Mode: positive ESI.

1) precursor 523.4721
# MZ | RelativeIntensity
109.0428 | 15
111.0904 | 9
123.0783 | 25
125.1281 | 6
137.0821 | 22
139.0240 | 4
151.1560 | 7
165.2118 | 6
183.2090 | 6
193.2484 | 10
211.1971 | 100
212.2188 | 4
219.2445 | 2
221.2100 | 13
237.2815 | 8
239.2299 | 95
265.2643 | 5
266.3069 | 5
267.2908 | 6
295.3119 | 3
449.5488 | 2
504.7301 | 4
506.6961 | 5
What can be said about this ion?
Ion formula C33H63O4+; adduct and structure open. This scan alone may not settle the call. Observed at 69.6 min.

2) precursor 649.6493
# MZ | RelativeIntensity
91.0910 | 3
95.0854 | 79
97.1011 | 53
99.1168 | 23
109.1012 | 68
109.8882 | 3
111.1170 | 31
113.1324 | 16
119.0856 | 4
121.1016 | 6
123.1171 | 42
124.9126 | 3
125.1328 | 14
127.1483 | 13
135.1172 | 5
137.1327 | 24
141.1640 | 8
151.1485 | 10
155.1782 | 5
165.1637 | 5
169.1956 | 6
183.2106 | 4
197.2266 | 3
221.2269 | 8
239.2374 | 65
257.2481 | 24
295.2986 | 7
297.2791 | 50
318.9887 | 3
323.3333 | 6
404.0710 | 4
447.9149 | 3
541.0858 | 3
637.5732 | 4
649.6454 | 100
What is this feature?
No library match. Formula candidates: C43H85O3+, score 0.87. If right, neutral C43H84O3, [M+H]+. Under C43H85O3+: main product ions: 297.2791 C19H37O2+, 257.2481 C16H33O2+, 239.2374 C16H31O+, 221.2269 C16H29+, 183.2106 C13H27+, 169.1956 C12H25+, 165.1637 C12H21+, 151.1485 C11H19+, 141.1640 C10H21+, 137.1327 C10H17+, 135.1172 C10H15+, 127.1483 C9H19+, 125.1328 C9H17+, 123.1171 C9H15+, 121.1016 C9H13+, 119.0856 C9H11+, 113.1324 C8H17+, 111.1170 C8H15+, 109.1012 C8H13+, 99.1168 C7H15+, 97.1011 C7H13+, 95.0854 C7H11+. Observed at 69.3 min.

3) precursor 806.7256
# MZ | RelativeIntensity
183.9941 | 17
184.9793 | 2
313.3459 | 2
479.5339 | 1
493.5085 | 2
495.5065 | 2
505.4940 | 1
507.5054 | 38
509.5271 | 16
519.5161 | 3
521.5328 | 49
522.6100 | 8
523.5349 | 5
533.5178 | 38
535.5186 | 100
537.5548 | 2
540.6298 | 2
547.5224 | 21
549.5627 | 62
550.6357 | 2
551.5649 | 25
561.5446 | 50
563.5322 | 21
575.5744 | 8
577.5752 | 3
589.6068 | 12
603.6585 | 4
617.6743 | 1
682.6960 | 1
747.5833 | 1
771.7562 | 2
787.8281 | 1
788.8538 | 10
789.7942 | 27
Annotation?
Ion formula C50H96NO6+; adduct and structure open. This scan alone may not settle the call. Observed at 69.3 min.

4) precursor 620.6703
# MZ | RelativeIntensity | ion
284.2957 | 13 | C18H38NO+
284.3294 | 1 | 
312.3268 | 3 | C20H42NO+
340.3584 | 14 | C22H46NO+
341.3613 | 1 | 
620.6718 | 100 | precursor
What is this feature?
Tentative composition C42H86NO+. Observed at 69.4 min.
Structure candidates for C42H85NO [M+H]+, most likely first: N-icosyldocosanamide, CCCCCCCCCCCCCCCCCCCCCC(=O)NCCCCCCCCCCCCCCCCCCCC, p=30%; N-docosylicosanamide, CCCCCCCCCCCCCCCCCCCCCCNC(=O)CCCCCCCCCCCCCCCCCCC, p=12%; N-tetracosyloctadecanamide, CCCCCCCCCCCCCCCCCCCCCCCCNC(=O)CCCCCCCCCCCCCCCCC, p=6%; not listed, p=52%

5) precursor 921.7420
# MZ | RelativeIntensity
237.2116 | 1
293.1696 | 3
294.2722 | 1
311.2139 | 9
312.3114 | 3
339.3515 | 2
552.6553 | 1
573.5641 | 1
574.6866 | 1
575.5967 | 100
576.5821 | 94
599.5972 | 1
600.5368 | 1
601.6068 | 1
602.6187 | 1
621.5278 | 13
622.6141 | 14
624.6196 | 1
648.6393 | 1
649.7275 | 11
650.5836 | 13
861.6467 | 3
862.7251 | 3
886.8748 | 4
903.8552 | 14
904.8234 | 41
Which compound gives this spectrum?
Tentative composition C54H102N2O7P+. This ion alone may not settle the call. Observed at 69.3 min.

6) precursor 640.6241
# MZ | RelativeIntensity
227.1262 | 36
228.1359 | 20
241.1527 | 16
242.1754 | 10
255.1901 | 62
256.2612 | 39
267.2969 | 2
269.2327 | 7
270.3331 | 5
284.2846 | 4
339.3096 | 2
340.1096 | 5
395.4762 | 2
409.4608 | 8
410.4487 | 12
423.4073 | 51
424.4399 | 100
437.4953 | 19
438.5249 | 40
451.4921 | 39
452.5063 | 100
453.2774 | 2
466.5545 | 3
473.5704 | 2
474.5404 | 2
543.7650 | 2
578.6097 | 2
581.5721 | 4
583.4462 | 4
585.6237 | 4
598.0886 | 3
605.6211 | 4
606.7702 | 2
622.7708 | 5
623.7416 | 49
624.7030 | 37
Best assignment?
Tentative composition C40H82NO4+. This scan alone may not settle the call. Observed at 69.1 min.

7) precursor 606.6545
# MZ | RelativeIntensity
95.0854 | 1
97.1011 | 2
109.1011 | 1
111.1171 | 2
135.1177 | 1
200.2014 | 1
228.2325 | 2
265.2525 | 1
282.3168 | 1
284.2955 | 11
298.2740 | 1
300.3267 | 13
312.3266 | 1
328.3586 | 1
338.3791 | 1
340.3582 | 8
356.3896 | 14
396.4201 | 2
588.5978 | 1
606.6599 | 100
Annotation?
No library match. Formula candidates: C41H84NO+, score 0.80. Under C41H84NO+: fragment formulas: 396.4201 C26H54NO+, 356.3896 C23H50NO+, 340.3582 C22H46NO+, 312.3266 C20H42NO+, 300.3267 C19H42NO+, 284.2955 C18H38NO+, 282.3168 C19H40N+, 265.2525 C18H33O+, 228.2325 C14H30NO+, 200.2014 C12H26NO+, 135.1177 C10H15+, 111.1171 C8H15+, 109.1011 C8H13+, 97.1011 C7H13+, 95.0854 C7H11+. Observed at 69.0 min.

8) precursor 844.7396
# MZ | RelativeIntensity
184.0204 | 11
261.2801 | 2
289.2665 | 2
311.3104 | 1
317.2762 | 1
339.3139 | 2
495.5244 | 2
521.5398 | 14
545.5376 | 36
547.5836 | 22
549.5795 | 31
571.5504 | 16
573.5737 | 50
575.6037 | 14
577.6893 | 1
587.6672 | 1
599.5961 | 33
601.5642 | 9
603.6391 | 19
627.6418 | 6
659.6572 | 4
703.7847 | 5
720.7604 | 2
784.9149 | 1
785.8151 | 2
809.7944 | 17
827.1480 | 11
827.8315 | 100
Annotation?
Tentative composition C53H98NO6+. Observed at 69.1 min.

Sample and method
Organism or sample type: Homo sapiens
Instrument: LTQ Orbitrap Velos
Preparation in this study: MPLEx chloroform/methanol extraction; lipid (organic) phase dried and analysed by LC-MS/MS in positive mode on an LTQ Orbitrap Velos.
Material: Calu-3 2B4 cells
Time: 12 hours
Treatment: mock infection
Method: lipidomics, positive mode
Study: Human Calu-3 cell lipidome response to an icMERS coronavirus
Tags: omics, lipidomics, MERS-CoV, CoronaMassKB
